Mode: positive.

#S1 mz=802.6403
mid (10-30%) at m/z 111.0818	113.0596 [C6H9O2+]	135.0803 [C9H11O+]	147.0798 [C10H11O+]	161.1306	163.1486 [C12H19+]	184.0731	185.1179 [C10H17O3+]	245.2040	263.2371 [C18H31O+]	276.2644	281.2676	298.2717 [C18H36NO2+]	305.1954 [C15H29O6+]	316.2780	342.3271	345.2188 [C25H29O+]	377.3110	381.2041 [C24H29O4+]	384.3472 [C23H46NO3+]	389.2098	405.3190 [C22H45O6+]	412.3817 [C25H50NO3+]	415.1637	432.2722 [C25H38NO5+]	470.3558	596.2890	624.5692 [C42H74NO2+]	640.6063 [C43H78NO2+]	798.5387	799.5532	799.6924.
high (30-70%) at m/z 262.2505 [C18H32N+]	280.2602	623.5724 [C43H75O2+].
top (70-100%) at m/z 622.5807 [C39H76NO4+].
Result: Tentatively the lipid HexCer 39:1;O4 (C45H87NO10, [M+H]+). Estimated probability 0.57. Eluted at 9.6 min.

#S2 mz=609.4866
low (0-10%) at m/z 125.0609	132.0918	133.0983	135.1199	136.0874	139.1034	145.1030	146.1038	149.0969	166.0928	166.2152	176.0813	177.0893	182.1234	189.0952	199.1127	203.0712	203.1055 [C13H15O2+]	204.1165	217.1205 [C14H17O2+]	218.1225	231.1461	245.1593	251.2374	259.1783	310.3398	327.1899	427.3551 [C29H47O2+]	429.3678	495.3075	607.4651.
mid (10-30%) at m/z 163.1100	181.1235 [C11H17O2+].
top (70-100%) at m/z 165.0904 [C10H13O2+].
Result: Ion formula C40H65O4+; adduct and structure open. A better scan would help confirm this. Estimated probability 0.90. Eluted at 9.6 min.

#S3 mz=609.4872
low (0-10%) at m/z 95.0873	105.0644	109.0630	125.0590 [C7H9O2+]	135.0721	137.0931	145.1006 [C11H13+]	149.0949 [C10H13O+]	151.1493	153.1246	163.1120	166.0954	175.0751 [C11H11O2+]	182.0965	183.1365	189.1693	190.0870	191.1424 [C13H19O+]	199.1100	203.1005	204.1273	205.1560	218.1236	310.3107	314.1924	327.3136	355.2218	440.2083	495.2658	607.3999.
mid (10-30%) at m/z 111.0438 [C6H7O2+]	135.1160 [C10H15+]	181.1188	217.1203 [C14H17O2+]	439.1969.
top (70-100%) at m/z 165.0901 [C10H13O2+].
Result: Ion formula probably C40H65O4+. Estimated probability 0.69. Eluted at 9.6 min.

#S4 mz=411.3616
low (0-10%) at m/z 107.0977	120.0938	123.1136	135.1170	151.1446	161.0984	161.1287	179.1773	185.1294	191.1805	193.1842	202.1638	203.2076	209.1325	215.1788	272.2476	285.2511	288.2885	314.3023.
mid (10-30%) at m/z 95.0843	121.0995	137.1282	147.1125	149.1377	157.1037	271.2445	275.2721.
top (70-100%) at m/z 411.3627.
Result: Ion formula probably C29H47O+. Eluted at 9.8 min.

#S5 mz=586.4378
low (0-10%) at m/z 139.1078	141.0926	185.1344	228.1819	250.0599	277.2791	325.2077	342.2156	361.7512	362.1981	413.8550	416.0872	417.9844	418.2110	418.5042	418.8273	474.3687	474.4437	532.3784	558.0220	569.4970.
mid (10-30%) at m/z 419.2527	476.3316 [C28H47NO3P+]	531.3801.
high (30-70%) at m/z 418.2535 [C24H37NO3P+]	475.3147	530.3799 [C32H53NO3P+ loss of C4H8].
top (70-100%) at m/z 474.3147 [C28H45NO3P+].
Result: Ion formula probably C36H61NO3P+. Estimated probability 0.66. Eluted at 9.8 min.

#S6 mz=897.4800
low (0-10%) at m/z 189.0920	205.1258	219.1130	220.1756	231.1021 [C14H15O3+]	249.1118	267.1252	275.2018	362.1544	365.2042	397.1554 [C30H21O+]	416.1673	450.3525	457.1895	471.2281 [C34H31O2+]	513.2622 [C33H37O5+]	565.2406 [C32H37O9+]	593.2765 [C34H41O9+]	619.1912	621.3083 [C36H45O9+]	675.2567	677.3657 [C40H53O9+]	729.2917	731.4234.
mid (10-30%) at m/z 107.0491 [C7H7O+]	149.0579	219.1736 [C15H23O+]	415.1765 [C23H27O7+]	620.2953	676.3586	711.2849 [C41H43O11+].
high (30-70%) at m/z 163.1132	564.2303	619.2889 [C36H43O9+]	675.3512 [C40H51O9+].
top (70-100%) at m/z 563.2316 [C32H35O9+].
Result: Ion formula probably C53H69O12+. Estimated probability 0.57. Eluted at 9.8 min.
Chance of each structure for C53H68O12 [M+H]+: CC(C)(C)c1cc(CCC(=O)OCC(COC(=O)CCc2ccc(O)cc2)(COC(=O)CCc2ccc(O)cc2)COC(=O)CCc2cc(C(C)(C)C)c(O)c(C(C)(C)C)c2)ccc1O (in silico): 14%; other: 86%

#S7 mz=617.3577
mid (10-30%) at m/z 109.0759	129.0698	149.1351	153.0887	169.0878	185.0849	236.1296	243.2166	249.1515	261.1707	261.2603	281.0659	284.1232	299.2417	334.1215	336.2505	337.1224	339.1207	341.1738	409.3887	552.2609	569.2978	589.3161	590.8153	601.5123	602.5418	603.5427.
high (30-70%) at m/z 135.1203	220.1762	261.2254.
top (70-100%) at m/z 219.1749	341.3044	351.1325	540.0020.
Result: Small ions: 129.0698 C10H9+, 109.0759 C6H9N2+. No confident formula. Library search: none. Eluted at 9.8 min.

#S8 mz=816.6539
low (0-10%) at m/z 147.1166 [C11H15+]	175.0769	175.1498	215.1787 [C16H23+]	217.1058 [C10H17O5+]	245.2306	250.2178 [C16H28NO+]	264.2445	268.2592	281.2611	283.1381 [C11H23O8+]	296.1774	299.2719 [C22H35+]	398.3700	505.3895	539.3277	600.5873 [C37H78NO4+]	601.5679	618.6498 [C42H84NO+]	619.5554 [C36H75O7+]	619.6080	620.5938 [C40H78NO3+]	637.6995	655.6143	656.6173 [C40H82NO5+]	798.7073.
mid (10-30%) at m/z 263.2352 [C18H31O+]	298.2767	356.3549 [C22H46NO2+]	618.5833 [C40H76NO3+]	638.5964.
high (30-70%) at m/z 262.2504	280.2636 [C18H34NO+]	637.6018	654.6191 [C44H80NO2+].
top (70-100%) at m/z 636.6006.
Result: Tentatively the lipid HexCer 40:1;O4 (C46H89NO10, [M+H]+). Estimated probability 0.61. Eluted at 9.9 min.

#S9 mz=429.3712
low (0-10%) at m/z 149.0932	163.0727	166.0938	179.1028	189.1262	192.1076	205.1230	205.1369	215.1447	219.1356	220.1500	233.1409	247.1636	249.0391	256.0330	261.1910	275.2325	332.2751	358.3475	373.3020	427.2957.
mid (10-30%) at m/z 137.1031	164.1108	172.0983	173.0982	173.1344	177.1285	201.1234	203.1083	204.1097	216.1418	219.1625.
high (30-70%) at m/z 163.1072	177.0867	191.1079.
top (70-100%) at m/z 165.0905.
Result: Ion formula C29H49O2+; adduct and structure open. Much of the strong signal is not assigned to this ion. Eluted at 9.9 min.

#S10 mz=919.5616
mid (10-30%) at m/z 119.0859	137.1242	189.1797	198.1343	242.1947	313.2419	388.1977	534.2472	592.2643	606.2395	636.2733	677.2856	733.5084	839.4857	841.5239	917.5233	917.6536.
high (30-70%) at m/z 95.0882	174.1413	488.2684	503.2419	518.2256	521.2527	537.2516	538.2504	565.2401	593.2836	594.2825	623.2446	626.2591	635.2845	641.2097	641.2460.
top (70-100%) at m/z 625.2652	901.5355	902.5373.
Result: Losses from the precursor: NH3 to 902.5373. Small ions: 119.0859 C9H11+. No confident formula. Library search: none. Eluted at 10.0 min.

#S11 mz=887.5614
low (0-10%) at m/z 147.0788	162.1359	200.1220	243.0485	245.1812	249.0640 [C15H9N2O2+]	313.2539 [C22H33O+]	337.1676	389.2810	412.1877	520.2400 [C29H34N3O6+]	532.2635 [C34H34N3O3+]	535.2480	560.2516 [C35H34N3O4+]	591.2812 [C37H39N2O5+]	595.2724	600.4048	645.4819	728.4628	809.5419	868.5386	870.5430 [C55H72N3O6+ loss of NH3]	871.1612	871.5670	883.6351	884.4779	885.6733.
mid (10-30%) at m/z 177.0456	533.2441 [C34H33N2O4+]	534.2441	869.5628 [C55H73N4O5+ loss of H2O]	885.5837.
high (30-70%) at m/z 592.2715 [C37H38NO6+]	594.2822	887.5645 [precursor].
top (70-100%) at m/z 593.2808.
Result: Likely formula C55H74N4O6 ([M+H]+, ion C55H75N4O6+). A better scan would help confirm this. Estimated probability 0.90. Eluted at 10.2 min.

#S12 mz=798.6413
low (0-10%) at m/z 115.0727	121.0919	123.0838	124.1217	150.1290 [C10H16N+]	173.1525 [C10H21O2+]	213.1486 [C12H21O3+]	219.2057	223.1032	225.0502	233.2115 [C13H29O3+]	250.2599	254.0772	264.2617	270.1295 [C20H16N+]	317.2820 [C22H37O+]	413.2764 [C19H41O9+]	600.5223 [C35H70NO6+]	600.5768	618.5850 [C40H76NO3+]	619.6167 [C45H79+]	713.9452	795.5434.
mid (10-30%) at m/z 245.2315	251.2596	263.2477	280.2531	280.2709	298.2807	321.3035	362.2803	407.3467	571.2424	588.5827	796.5565.
top (70-100%) at m/z 262.2518 [C18H32N+].
Result: Ion formula probably C46H88NO9+. Estimated probability 0.68. Eluted at 10.2 min.

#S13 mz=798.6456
low (0-10%) at m/z 97.9862 [C3NO3+]	136.0855	149.0544	165.1122 [C7H17O4+]	233.2286	250.2531 [C17H32N+]	257.2317	259.1599	309.2561 [C23H33+]	382.1616	425.0953	522.3790	573.6693	600.6369	601.5656 [C44H73+]	619.5770 [C44H75O+]	627.4968	666.3975	680.5848 [C41H78NO6+]	755.5548	796.3577.
mid (10-30%) at m/z 121.1012 [C9H13+]	133.1071	215.1735	263.2565	280.2598	589.5893 [C40H77O2+]	600.5765	602.5852 [C40H76NO2+]	603.5928	618.5862 [C40H76NO3+]	629.4678	795.3276	796.5461	796.6024.
top (70-100%) at m/z 262.2505 [C18H32N+].
Result: Likely formula C46H87NO9 ([M+H]+, ion C46H88NO9+). Likely class: Sphingolipids. Estimated probability 0.85. Eluted at 10.3 min.

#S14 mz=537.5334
low (0-10%) at m/z 109.1073	175.0007	208.8895	217.1029	244.0577	284.2873	293.0677	299.3052 [C18H39N2O+]	300.3040	310.3005	316.2094	318.7975	408.7800	505.3823.
mid (10-30%) at m/z 281.2939 [C18H37N2+]	283.2831.
top (70-100%) at m/z 282.2791 [C18H36NO+].
Result: Tentatively N-[2-(hexadecanoylamino)ethyl]hexadecanamide, CCCCCCCCCCCCCCCC(=O)NCCNC(=O)CCCCCCCCCCCCCCC or a related isomer (C34H68N2O2, [M+H]+). Likely class: Fatty Acyls. A better scan would help confirm this. Estimated probability 0.59. Eluted at 10.5 min.
Chance of each structure for C34H68N2O2 [M+H]+: N-[2-(hexadecanoylamino)ethyl]hexadecanamide, CCCCCCCCCCCCCCCC(=O)NCCNC(=O)CCCCCCCCCCCCCCC: 59%; other: 41%

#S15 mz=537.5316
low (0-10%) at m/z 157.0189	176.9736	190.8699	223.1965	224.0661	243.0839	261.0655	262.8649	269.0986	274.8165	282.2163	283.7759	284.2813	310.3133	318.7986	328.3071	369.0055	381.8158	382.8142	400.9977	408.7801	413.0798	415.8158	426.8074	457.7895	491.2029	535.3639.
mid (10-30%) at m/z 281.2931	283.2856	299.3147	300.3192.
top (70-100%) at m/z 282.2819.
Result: Ion formula probably C34H69N2O2+. A better scan would help confirm this. Eluted at 10.5 min.

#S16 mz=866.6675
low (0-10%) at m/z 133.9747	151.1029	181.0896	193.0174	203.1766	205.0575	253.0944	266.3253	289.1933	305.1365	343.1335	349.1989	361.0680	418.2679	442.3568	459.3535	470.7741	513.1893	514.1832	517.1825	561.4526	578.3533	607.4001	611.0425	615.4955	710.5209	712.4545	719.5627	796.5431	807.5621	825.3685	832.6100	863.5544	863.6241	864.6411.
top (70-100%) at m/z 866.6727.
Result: Ion formula C48H93NNaO10+; adduct and structure open. Another ion of the same compound would help confirm this. Eluted at 10.5 min.

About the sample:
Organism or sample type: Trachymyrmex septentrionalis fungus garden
Acquired on: maXis
Method: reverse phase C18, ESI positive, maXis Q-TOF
Latitude and longitude as deposited: 39.87 N, 74.52 W
Material: fungus garden
Extract: dichloromethane-methanol 2:1
Title: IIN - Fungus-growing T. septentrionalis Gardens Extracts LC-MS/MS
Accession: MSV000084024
